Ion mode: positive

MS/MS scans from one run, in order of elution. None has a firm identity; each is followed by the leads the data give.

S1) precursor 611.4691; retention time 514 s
Very strong [over 70%]: 423.362 [C30H47O+ loss of C9H16O4]. Medium [10 to 30%]: 424.372 [C30H48O+•]. Weak [up to 10%]: 121.060	149.142	173.135	215.180 [C16H23+]	261.188	359.186 [C21H27O5+]	383.359	405.361	406.355	411.371	608.417	609.409	609.465.
Call: C39H63O5+; most likely C39H62O5 as [M+H]+. No structure assigned. A better scan would help confirm this.

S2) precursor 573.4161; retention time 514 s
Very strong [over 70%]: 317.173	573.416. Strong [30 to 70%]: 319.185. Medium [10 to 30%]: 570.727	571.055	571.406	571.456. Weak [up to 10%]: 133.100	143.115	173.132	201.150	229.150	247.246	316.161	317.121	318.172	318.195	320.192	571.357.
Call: Tentative composition C35H57O6+. A better scan would help confirm this.

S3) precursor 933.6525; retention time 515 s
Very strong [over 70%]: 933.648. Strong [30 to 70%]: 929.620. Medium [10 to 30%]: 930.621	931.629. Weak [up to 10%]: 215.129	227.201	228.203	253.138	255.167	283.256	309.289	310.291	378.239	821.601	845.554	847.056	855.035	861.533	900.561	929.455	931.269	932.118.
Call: Tentative composition C48H94NaO15+. This ion alone may not settle the call.

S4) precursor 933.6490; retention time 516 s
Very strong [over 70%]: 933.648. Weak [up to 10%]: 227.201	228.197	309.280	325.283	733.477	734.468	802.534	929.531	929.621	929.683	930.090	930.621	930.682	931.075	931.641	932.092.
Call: Tentative composition C48H94NaO15+. This ion alone may not settle the call.

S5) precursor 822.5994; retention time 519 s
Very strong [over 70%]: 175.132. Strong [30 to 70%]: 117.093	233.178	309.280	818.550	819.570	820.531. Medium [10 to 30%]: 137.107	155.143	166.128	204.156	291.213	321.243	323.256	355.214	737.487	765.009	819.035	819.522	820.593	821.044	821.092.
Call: Tentative composition C47H85NO8P+. A better scan would help confirm this.

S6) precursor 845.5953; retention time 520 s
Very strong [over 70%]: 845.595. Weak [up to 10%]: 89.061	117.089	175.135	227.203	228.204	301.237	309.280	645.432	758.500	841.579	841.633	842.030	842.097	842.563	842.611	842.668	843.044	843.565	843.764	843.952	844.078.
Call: Tentative composition C44H86NaO13+. A better scan would help confirm this.

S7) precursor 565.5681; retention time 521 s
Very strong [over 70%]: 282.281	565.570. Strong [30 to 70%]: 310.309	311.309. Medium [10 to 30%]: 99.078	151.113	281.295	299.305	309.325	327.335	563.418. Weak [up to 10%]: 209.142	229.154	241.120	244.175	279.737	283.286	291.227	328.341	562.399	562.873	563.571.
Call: Ion formula C36H73N2O2+; adduct and structure open. A better scan would help confirm this.

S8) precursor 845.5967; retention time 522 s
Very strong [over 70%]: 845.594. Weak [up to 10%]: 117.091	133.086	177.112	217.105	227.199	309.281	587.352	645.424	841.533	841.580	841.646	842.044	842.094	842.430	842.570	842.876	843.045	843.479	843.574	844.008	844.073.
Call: Tentative composition C44H86NaO13+. A better scan would help confirm this.
